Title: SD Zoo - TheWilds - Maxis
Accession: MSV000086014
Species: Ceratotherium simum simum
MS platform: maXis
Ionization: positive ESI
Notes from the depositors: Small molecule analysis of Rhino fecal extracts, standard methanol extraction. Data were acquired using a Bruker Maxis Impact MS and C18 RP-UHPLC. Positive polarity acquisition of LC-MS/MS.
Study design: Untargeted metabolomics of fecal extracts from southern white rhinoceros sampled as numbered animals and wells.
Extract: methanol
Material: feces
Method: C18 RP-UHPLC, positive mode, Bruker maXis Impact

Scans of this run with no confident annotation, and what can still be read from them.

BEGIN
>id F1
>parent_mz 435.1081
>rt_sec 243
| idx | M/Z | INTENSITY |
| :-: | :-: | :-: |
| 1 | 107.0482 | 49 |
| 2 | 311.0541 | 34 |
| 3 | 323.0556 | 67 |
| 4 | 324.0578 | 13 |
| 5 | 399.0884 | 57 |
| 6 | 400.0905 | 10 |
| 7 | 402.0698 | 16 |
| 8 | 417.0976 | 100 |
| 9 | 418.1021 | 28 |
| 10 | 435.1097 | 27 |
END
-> Losses from the precursor: H2O to 417.0976, 2 H2O to 399.0884.

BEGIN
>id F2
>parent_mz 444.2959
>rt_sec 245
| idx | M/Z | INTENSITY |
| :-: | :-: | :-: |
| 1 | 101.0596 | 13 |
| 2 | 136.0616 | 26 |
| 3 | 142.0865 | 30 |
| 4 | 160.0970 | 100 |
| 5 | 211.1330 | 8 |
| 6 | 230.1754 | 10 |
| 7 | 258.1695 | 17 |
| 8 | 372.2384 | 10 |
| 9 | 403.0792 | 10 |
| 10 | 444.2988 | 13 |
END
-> Ranked ion formulas (unconfirmed): C23H42NO7+ (69% of fragment height). Assuming C23H42NO7+: fragment formulas: 372.2384 C19H34NO6+, 258.1695 C13H24NO4+, 230.1754 C12H24NO3+, 211.1330 C12H19O3+, 160.0970 C7H14NO3+, 101.0596 C5H9O2+.

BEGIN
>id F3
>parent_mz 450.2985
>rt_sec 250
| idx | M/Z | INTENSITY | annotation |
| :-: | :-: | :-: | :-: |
| 1 | 110.0710 | 38 | C5H8N3+ |
| 2 | 156.0776 | 26 | C6H10N3O2+ |
| 3 | 175.0746 | 25 | C9H9N3O+• |
| 4 | 225.0903 | 32 | C13H11N3O+• |
| 5 | 297.1136 | 22 |  |
| 6 | 387.1564 | 10 |  |
| 7 | 404.2917 | 37 | C23H38N3O3+ (CH2O2 lost) |
| 8 | 405.2937 | 8 |  |
| 9 | 415.1565 | 12 |  |
| 10 | 450.2956 | 100 | C24H40N3O5+ precursor |
END
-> Best ion formula, uncertain: C24H40N3O5+. This scan alone may not settle the call.

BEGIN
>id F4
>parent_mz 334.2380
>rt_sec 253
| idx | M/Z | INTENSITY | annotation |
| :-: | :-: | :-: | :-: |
| 1 | 132.0822 | 1 | C9H10N+ |
| 2 | 160.1087 | 2 |  |
| 3 | 162.0904 | 3 |  |
| 4 | 176.1066 | 2 | C11H14NO+ (C9H18O2 lost) |
| 5 | 190.1213 | 7 |  |
| 6 | 191.1284 | 2 |  |
| 7 | 272.2006 | 14 | C18H26NO+ (C2H6O2 lost) |
| 8 | 273.2026 | 2 |  |
| 9 | 290.2130 | 4 | C18H28NO2+ (C2H4O lost) |
| 10 | 334.2377 | 100 | C20H32NO3+ precursor |
END
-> The ion is C20H32NO3+. This scan alone may not settle the call.

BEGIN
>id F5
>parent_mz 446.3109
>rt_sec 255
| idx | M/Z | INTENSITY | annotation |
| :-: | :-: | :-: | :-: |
| 1 | 101.0611 | 10 |  |
| 2 | 133.0643 | 12 | C9H9O+ |
| 3 | 136.0619 | 14 |  |
| 4 | 142.0870 | 20 | C7H12NO2+ |
| 5 | 160.0968 | 100 | C7H14NO3+ |
| 6 | 161.1007 | 19 |  |
| 7 | 171.0802 | 7 | C12H11O+ |
| 8 | 260.1854 | 8 | C13H26NO4+ (C10H18O3 lost) |
| 9 | 332.2073 | 19 | C16H30NO6+ (C7H14O lost) |
| 10 | 446.3091 | 9 | C23H44NO7+ precursor |
END
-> Best ion formula, uncertain: C23H44NO7+. This scan alone may not settle the call.

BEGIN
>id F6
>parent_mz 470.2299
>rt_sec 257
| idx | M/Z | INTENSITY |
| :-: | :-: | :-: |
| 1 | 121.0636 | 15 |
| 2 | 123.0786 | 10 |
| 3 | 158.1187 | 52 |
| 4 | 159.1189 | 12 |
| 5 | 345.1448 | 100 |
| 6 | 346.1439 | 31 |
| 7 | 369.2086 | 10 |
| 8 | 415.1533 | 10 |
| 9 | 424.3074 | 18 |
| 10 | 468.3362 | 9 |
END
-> By mass alone: 158.1187 C8H16NO2+.

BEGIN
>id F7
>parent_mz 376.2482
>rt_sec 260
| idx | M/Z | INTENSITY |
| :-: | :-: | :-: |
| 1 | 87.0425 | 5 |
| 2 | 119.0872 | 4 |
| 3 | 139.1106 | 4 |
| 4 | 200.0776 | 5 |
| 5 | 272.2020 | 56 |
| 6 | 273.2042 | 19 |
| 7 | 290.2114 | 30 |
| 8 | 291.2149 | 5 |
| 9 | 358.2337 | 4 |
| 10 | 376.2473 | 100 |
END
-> No confident match or formula.

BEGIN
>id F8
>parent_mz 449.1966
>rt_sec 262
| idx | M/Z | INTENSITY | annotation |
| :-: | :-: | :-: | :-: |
| 1 | 133.0658 | 100 | C9H9O+ |
| 2 | 134.0668 | 9 |  |
| 3 | 136.0633 | 12 |  |
| 4 | 145.0649 | 33 | C10H9O+ |
| 5 | 171.0801 | 17 | C12H11O+ |
| 6 | 239.1078 | 15 | C16H15O2+ |
| 7 | 265.1253 | 10 |  |
| 8 | 275.1080 | 14 | C19H15O2+ (C8H14O4 lost) |
| 9 | 404.2901 | 10 |  |
| 10 | 413.1727 | 10 |  |
END
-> Likely formula C27H28O6 ([M+H]+, ion C27H29O6+).

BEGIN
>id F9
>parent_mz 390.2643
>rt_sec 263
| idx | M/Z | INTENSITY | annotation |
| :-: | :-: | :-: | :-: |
| 1 | 101.0607 | 3 | C5H9O2+ |
| 2 | 160.1113 | 2 |  |
| 3 | 232.1337 | 1 | C14H18NO2+ (C9H18O2 lost) |
| 4 | 244.2082 | 2 |  |
| 5 | 272.2011 | 35 | C18H26NO+ (C5H10O3 lost) |
| 6 | 273.2022 | 7 |  |
| 7 | 274.2078 | 1 |  |
| 8 | 290.2115 | 22 | C18H28NO2+ (C5H8O2 lost) |
| 9 | 291.2148 | 6 |  |
| 10 | 390.2640 | 100 | C23H36NO4+ precursor |
END
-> Best ion formula, uncertain: C23H36NO4+. This scan alone may not settle the call.

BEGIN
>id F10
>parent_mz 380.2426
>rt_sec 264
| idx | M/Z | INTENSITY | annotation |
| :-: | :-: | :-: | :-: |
| 1 | 109.1006 | 5 | C8H13+ |
| 2 | 209.0751 | 4 |  |
| 3 | 223.0928 | 7 |  |
| 4 | 226.2161 | 100 | C14H28NO+ (C7H6O4 lost) |
| 5 | 227.2185 | 20 |  |
| 6 | 244.2271 | 76 | C14H30NO2+ (C7H4O3 lost) |
| 7 | 245.2309 | 10 |  |
| 8 | 293.1758 | 4 | C17H25O4+ (C4H9NO lost) |
| 9 | 362.2343 | 13 | C21H32NO4+ (H2O lost) |
| 10 | 380.2427 | 39 | C21H34NO5+ precursor |
END
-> Likely formula C21H33NO5 ([M+H]+, ion C21H34NO5+).

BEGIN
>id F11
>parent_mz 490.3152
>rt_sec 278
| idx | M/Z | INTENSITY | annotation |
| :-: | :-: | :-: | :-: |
| 1 | 119.0860 | 5 | C9H11+ |
| 2 | 123.0416 | 7 |  |
| 3 | 135.0847 | 6 |  |
| 4 | 197.0749 | 4 |  |
| 5 | 209.0795 | 4 | C9H14NaO4+ |
| 6 | 209.1188 | 7 | C12H17O3+ |
| 7 | 386.2707 | 14 | C24H36NO3+ (C2H9NaO3 lost) |
| 8 | 404.2792 | 8 |  |
| 9 | 405.2802 | 7 |  |
| 10 | 490.3156 | 100 | C26H45NNaO6+ precursor |
END
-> Best ion formula, uncertain: C26H45NNaO6+.
Possible structures for C26H45NO6 [M+Na]+ (probability): dimethyl 2-(19-hydroxyicosa-5,14-dienoylamino)butanedioate, COC(=O)CC(NC(=O)CCCC=CCCCCCCCC=CCCCC(C)O)C(=O)OC (14%); not listed (86%)

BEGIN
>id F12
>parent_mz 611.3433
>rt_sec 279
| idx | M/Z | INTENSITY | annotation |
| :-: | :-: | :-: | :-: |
| 1 | 126.0912 | 4 | C7H12NO+ |
| 2 | 150.0912 | 25 | C9H12NO+ |
| 3 | 166.0890 | 4 |  |
| 4 | 168.1020 | 100 | C9H14NO2+ |
| 5 | 169.1049 | 9 |  |
| 6 | 275.1755 | 38 | C16H23N2O2+ |
| 7 | 276.1804 | 4 |  |
| 8 | 293.1859 | 78 | C16H25N2O3+ |
| 9 | 294.1877 | 17 |  |
| 10 | 611.3483 | 8 | C33H47N4O7+ precursor |
END
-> Best ion formula, uncertain: C33H47N4O7+. This scan alone may not settle the call.

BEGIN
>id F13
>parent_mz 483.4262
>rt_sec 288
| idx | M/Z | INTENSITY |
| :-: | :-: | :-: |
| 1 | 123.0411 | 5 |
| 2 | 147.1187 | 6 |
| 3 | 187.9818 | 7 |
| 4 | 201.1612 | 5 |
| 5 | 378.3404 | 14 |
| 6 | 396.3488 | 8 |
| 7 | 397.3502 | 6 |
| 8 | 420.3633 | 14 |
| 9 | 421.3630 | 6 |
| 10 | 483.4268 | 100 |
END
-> Not annotated.

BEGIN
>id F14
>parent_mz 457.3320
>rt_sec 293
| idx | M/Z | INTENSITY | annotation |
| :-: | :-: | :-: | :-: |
| 1 | 95.0867 | 27 | C7H11+ |
| 2 | 121.1013 | 26 | C9H13+ |
| 3 | 133.1011 | 32 | C10H13+ |
| 4 | 145.1005 | 31 |  |
| 5 | 147.1168 | 28 | C11H15+ |
| 6 | 159.1197 | 29 |  |
| 7 | 173.1325 | 27 | C13H17+ |
| 8 | 175.1470 | 47 |  |
| 9 | 177.1638 | 100 | C13H21+ |
| 10 | 189.1644 | 42 | C14H21+ |
END
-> Likely formula C29H44O4 ([M+H]+, ion C29H45O4+).

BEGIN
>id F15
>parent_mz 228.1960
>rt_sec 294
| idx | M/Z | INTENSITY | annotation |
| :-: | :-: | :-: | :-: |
| 1 | 67.0554 | 16 |  |
| 2 | 81.0705 | 41 | C6H9+ (C7H17NO2 lost) |
| 3 | 83.0870 | 12 |  |
| 4 | 93.0700 | 16 | C7H9+ (C6H17NO2 lost) |
| 5 | 95.0860 | 100 | C7H11+ (C6H15NO2 lost) |
| 6 | 105.0702 | 9 | C8H9+ (C5H17NO2 lost) |
| 7 | 109.1017 | 23 | C8H13+ (C5H13NO2 lost) |
| 8 | 119.0846 | 8 |  |
| 9 | 133.1018 | 7 | C10H13+ (C3H13NO2 lost) |
| 10 | 175.1500 | 10 |  |
END
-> The ion is C13H26NO2+. Class: Fatty Acyls. This scan alone may not settle the call.

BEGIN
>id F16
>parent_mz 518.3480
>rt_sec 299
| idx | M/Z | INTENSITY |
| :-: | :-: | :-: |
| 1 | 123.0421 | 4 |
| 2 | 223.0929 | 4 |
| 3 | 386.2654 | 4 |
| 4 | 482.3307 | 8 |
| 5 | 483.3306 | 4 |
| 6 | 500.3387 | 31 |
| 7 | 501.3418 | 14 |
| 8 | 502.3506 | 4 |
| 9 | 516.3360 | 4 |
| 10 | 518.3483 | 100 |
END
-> Best ion formula, uncertain: C30H48NO6+.

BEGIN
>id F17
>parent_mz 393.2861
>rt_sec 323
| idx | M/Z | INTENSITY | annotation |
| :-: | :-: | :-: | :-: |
| 1 | 209.1287 | 6 | C11H17N2O2+ (C10H20N2O lost) |
| 2 | 275.1761 | 2 |  |
| 3 | 292.2031 | 9 | C16H26N3O2+ (C5H11NO lost) |
| 4 | 293.1902 | 5 |  |
| 5 | 294.1886 | 2 |  |
| 6 | 302.1870 | 12 |  |
| 7 | 303.1864 | 2 |  |
| 8 | 376.2590 | 100 | C21H34N3O3+ (NH3 lost) |
| 9 | 377.2632 | 24 |  |
| 10 | 378.2627 | 3 |  |
END
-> [M+NH4]+ of C21H33N3O3; best candidate, uncertain: CC(C)(C)C(=O)Nc1cc(NC(=O)C(C)(C)C)cc(NC(=O)C(C)(C)C)c1. Class: Benzene and substituted derivatives.
Possible structures for C21H33N3O3 [M+NH4]+ (probability): CC(C)(C)C(=O)Nc1cc(NC(=O)C(C)(C)C)cc(NC(=O)C(C)(C)C)c1 (67%); N-[3,5-bis(2-methylbutanoylamino)phenyl]-2-methylbutanamide, CCC(C)C(=O)Nc1cc(NC(=O)C(C)CC)cc(NC(=O)C(C)CC)c1 (5%); not listed (28%)

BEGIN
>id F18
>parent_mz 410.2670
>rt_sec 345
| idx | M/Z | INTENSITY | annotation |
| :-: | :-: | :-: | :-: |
| 1 | 84.0821 | 5 |  |
| 2 | 95.0857 | 5 | C7H11+ |
| 3 | 98.9853 | 8 | H4O4P+ |
| 4 | 155.0123 | 7 |  |
| 5 | 238.2530 | 100 | C16H32N+ (C3H9O6P lost) |
| 6 | 239.2571 | 19 |  |
| 7 | 256.2640 | 27 | C16H34NO+ (C3H7O5P lost) |
| 8 | 257.2669 | 6 |  |
| 9 | 336.2263 | 9 |  |
| 10 | 410.2666 | 6 | C19H41NO6P+ precursor |
END
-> Likely formula C19H40NO6P ([M+H]+, ion C19H41NO6P+). This scan alone may not settle the call.

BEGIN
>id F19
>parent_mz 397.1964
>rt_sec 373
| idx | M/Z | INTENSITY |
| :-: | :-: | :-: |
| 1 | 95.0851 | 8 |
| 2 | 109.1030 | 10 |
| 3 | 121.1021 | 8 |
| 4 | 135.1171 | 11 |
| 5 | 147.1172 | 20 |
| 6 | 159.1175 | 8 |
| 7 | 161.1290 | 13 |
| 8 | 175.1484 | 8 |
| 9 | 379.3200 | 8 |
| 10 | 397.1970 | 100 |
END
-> By mass alone: 161.1290 C7H17N2O2+, 159.1175 C12H15+, 147.1172 C11H15+, 135.1171 C10H15+, 121.1021 C9H13+, 95.0851 C7H11+.

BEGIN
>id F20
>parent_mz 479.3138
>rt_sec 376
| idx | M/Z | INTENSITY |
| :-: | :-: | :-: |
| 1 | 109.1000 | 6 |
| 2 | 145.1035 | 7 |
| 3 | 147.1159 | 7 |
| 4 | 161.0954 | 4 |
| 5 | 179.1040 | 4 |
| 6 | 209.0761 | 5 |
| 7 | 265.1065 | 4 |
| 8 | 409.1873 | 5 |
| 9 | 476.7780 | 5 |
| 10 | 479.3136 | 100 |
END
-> Best ion formula, uncertain: C29H44NaO4+.

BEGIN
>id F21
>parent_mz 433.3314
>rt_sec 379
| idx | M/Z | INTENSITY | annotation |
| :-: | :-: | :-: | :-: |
| 1 | 121.1021 | 12 | C9H13+ |
| 2 | 133.1011 | 11 | C10H13+ |
| 3 | 145.1014 | 14 | C11H13+ |
| 4 | 159.1181 | 13 | C12H15+ |
| 5 | 199.1479 | 15 | C15H19+ |
| 6 | 227.1803 | 17 | C17H23+ |
| 7 | 255.2104 | 19 | C19H27+ (C8H18O4 lost) |
| 8 | 303.2308 | 12 |  |
| 9 | 397.3113 | 100 | C27H41O2+ (2 H2O lost) |
| 10 | 398.3150 | 32 |  |
END
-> Likely trihydroxycholestanoic acid, CC(CCCC(C)C1CCC2C3C(O)CC4CC(O)CCC4(C)C3CC(O)C12C)C(=O)O or a close isomer (C27H46O5, [M+H-H2O]+). Class: Steroids and steroid derivatives.
Possible structures (probability): trihydroxycholestanoic acid, CC(CCCC(C)C1CCC2C3C(O)CC4CC(O)CCC4(C)C3CC(O)C12C)C(=O)O as [M+H-H2O]+ (13%); 3beta,7alpha-Dihydroxy-5-cholestenoate, CC(CCCC(C)C1CCC2C3C(O)C=C4CC(O)CCC4(C)C3CCC12C)C(=O)O as [M+H]+ (4%); 3beta,4beta-dihydroxycholest-5-en-26-oate, CC(CCCC(C)C1CCC2C3CC=C4C(O)C(O)CCC4(C)C3CCC12C)C(=O)O as [M+H]+ (4%); not listed (79%)

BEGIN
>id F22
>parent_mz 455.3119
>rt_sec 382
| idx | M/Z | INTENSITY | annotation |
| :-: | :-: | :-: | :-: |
| 1 | 98.9834 | 24 |  |
| 2 | 155.0104 | 80 |  |
| 3 | 173.1322 | 24 | C13H17+ |
| 4 | 175.1485 | 27 | C13H19+ |
| 5 | 177.1635 | 55 | C13H21+ |
| 6 | 187.1476 | 46 |  |
| 7 | 201.1638 | 30 | C15H21+ |
| 8 | 233.1526 | 37 | C13H22NaO2+ |
| 9 | 247.1697 | 27 | C16H23O2+ |
| 10 | 455.3152 | 100 | C27H44NaO4+ precursor |
END
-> Best ion formula, uncertain: C27H44NaO4+. Another ion of the same compound would help confirm this.

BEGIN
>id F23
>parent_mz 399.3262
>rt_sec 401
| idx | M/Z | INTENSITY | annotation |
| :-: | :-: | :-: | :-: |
| 1 | 107.0847 | 39 |  |
| 2 | 109.1010 | 54 | C8H13+ |
| 3 | 133.1013 | 46 | C10H13+ |
| 4 | 135.1169 | 56 | C10H15+ |
| 5 | 147.1171 | 55 | C11H15+ |
| 6 | 149.1319 | 52 | C11H17+ |
| 7 | 161.1329 | 71 | C12H17+ |
| 8 | 215.1782 | 52 |  |
| 9 | 229.1946 | 39 | C17H25+ (C10H18O2 lost) |
| 10 | 399.3278 | 100 | C27H43O2+ precursor |
END
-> Likely formula C27H46O4 ([M+H-2H2O]+, ion C27H43O2+).
Possible structures (probability): 3beta,7beta-Dihydroxy-5beta-cholestan-26-oic acid, CC(CCCC(C)C1CCC2C3C(O)CC4CC(O)CCC4(C)C3CCC12C)C(=O)O as [M+H-2H2O]+ (21%); 3-hydroxy-5-cholestenoic acid, CC(CCCC(C)C1CCC2C3CC=C4CC(O)CCC4(C)C3CCC12C)C(=O)O as [M+H-H2O]+ (20%); not listed (59%)

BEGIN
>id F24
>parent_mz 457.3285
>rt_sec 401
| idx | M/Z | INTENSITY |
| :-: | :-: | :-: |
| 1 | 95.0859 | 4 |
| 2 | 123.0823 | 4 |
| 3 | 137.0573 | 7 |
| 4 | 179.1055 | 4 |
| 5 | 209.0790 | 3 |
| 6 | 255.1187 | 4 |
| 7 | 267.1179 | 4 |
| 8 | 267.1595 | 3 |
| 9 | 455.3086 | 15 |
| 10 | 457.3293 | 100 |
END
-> By mass alone: 95.0859 C7H11+.

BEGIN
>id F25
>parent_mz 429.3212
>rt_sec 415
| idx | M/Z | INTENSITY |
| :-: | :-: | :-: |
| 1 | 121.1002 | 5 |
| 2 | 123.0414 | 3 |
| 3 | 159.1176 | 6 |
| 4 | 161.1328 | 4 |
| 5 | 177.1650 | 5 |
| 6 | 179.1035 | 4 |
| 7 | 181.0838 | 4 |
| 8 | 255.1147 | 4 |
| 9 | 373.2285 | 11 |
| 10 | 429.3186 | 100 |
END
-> By mass alone: 161.1328 C12H17+, 159.1176 C12H15+.

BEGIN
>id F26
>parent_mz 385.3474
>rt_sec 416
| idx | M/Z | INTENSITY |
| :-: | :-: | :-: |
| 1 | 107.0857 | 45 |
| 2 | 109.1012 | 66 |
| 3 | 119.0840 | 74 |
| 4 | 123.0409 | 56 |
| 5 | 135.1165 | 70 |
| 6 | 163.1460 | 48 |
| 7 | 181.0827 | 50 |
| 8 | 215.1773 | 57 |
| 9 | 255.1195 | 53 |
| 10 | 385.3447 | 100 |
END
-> The ion is C27H45O+.

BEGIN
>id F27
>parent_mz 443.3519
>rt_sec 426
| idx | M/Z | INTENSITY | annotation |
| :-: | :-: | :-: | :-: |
| 1 | 107.0859 | 8 | C8H11+ |
| 2 | 121.1016 | 10 | C9H13+ |
| 3 | 135.1170 | 6 | C10H15+ |
| 4 | 149.1318 | 7 |  |
| 5 | 175.1474 | 6 |  |
| 6 | 177.1646 | 100 | C13H21+ |
| 7 | 178.1675 | 15 |  |
| 8 | 189.1633 | 15 |  |
| 9 | 201.1636 | 6 | C15H21+ |
| 10 | 203.1805 | 21 | C15H23+ |
END
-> Likely formula C29H46O3 ([M+H]+, ion C29H47O3+).

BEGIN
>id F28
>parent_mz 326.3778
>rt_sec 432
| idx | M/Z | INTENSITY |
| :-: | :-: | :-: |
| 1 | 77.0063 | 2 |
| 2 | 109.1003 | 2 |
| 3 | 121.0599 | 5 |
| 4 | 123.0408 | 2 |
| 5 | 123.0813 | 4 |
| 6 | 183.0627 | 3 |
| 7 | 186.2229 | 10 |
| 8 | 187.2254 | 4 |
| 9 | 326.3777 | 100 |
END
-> [M]+ of C22H48N; a weak lead is Didecyl-dimethylammonium, CCCCCCCCCC[N+](C)(C)CCCCCCCCCC or something close to it.

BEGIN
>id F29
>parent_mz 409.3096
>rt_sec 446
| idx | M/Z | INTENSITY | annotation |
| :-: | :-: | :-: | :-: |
| 1 | 135.1183 | 3 |  |
| 2 | 175.1149 | 3 |  |
| 3 | 177.1272 | 4 | C12H17O+ |
| 4 | 189.1271 | 4 | C13H17O+ |
| 5 | 203.1444 | 8 | C14H19O+ |
| 6 | 217.1592 | 10 | C15H21O+ (C13H20O lost) |
| 7 | 223.0924 | 2 |  |
| 8 | 243.1768 | 3 |  |
| 9 | 366.2475 | 3 |  |
| 10 | 409.3109 | 100 | C28H41O2+ precursor |
END
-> Best ion formula, uncertain: C28H41O2+.
Possible structures for C28H40O2 [M+H]+ (probability): ganodesterone, CC(C)C(C)C=CC(C)C1CCC2C3=CC(=O)C4=CC(=O)CCC4(C)C3CCC21C (14%); CC1CC(=O)CC2(C)C1CCC1(C)C2CC=C2C3=C(CCC(C)(C)C3=O)CCC21C (4%); not listed (82%)

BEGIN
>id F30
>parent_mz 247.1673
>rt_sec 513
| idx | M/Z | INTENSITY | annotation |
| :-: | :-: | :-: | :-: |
| 1 | 83.0598 | 7 | C4H7N2+ (C8H12N4 lost) |
| 2 | 107.0608 | 12 | C6H7N2+ (C6H12N4 lost) |
| 3 | 124.0868 | 100 | C6H10N3+ (C6H9N3 lost) |
| 4 | 125.0917 | 14 |  |
| 5 | 148.0854 | 19 |  |
| 6 | 149.0878 | 4 |  |
| 7 | 165.1118 | 4 |  |
END
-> Best ion formula, uncertain: C12H19N6+. This spectrum alone may not be enough to confirm it.

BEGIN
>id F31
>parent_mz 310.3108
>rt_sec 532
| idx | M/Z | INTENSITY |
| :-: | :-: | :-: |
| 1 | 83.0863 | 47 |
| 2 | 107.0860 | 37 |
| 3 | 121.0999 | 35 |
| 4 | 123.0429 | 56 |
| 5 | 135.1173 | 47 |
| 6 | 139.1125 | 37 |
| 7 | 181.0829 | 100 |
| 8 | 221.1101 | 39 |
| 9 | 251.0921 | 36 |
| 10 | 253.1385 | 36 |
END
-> Best ion formula, uncertain: C20H40NO+. Some main peaks are unassigned, so the spectrum may be mixed.

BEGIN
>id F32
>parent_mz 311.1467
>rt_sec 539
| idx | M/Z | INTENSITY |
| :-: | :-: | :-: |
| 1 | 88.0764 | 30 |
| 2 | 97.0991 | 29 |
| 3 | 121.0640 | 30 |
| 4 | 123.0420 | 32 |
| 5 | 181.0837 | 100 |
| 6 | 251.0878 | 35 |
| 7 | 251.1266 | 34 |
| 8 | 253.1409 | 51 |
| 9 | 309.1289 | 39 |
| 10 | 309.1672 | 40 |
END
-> Best ion formula, uncertain: C14H24NaO6+.

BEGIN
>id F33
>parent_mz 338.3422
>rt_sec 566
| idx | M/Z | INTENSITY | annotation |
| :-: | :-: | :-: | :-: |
| 1 | 83.0862 | 100 | C6H11+ |
| 2 | 93.0708 | 41 | C7H9+ |
| 3 | 95.0858 | 61 | C7H11+ |
| 4 | 97.1018 | 87 | C7H13+ |
| 5 | 100.0756 | 44 | C5H10NO+ |
| 6 | 121.1012 | 47 | C9H13+ |
| 7 | 135.1171 | 90 | C10H15+ |
| 8 | 149.1328 | 49 | C11H17+ (C11H27NO lost) |
| 9 | 303.3042 | 47 | C22H39+ (H2O + NH3 lost) |
| 10 | 338.3417 | 49 | C22H44NO+ precursor |
END
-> Likely formula C22H43NO ([M+H]+, ion C22H44NO+). Class: Fatty Acyls.

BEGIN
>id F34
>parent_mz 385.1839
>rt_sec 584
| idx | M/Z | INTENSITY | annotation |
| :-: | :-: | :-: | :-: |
| 1 | 121.0630 | 47 | C6H10NaO+ |
| 2 | 123.0424 | 74 |  |
| 3 | 137.0572 | 32 | C6H10NaO2+ |
| 4 | 179.0670 | 41 |  |
| 5 | 181.0864 | 34 | C10H13O3+ |
| 6 | 183.0626 | 58 | C7H12NaO4+ |
| 7 | 197.0803 | 31 |  |
| 8 | 223.0942 | 25 | C10H16NaO4+ (C7H14O4 lost) |
| 9 | 255.1207 | 100 | C11H20NaO5+ (C6H10O3 lost) |
| 10 | 256.1229 | 27 |  |
END
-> Best ion formula, uncertain: C17H30NaO8+.
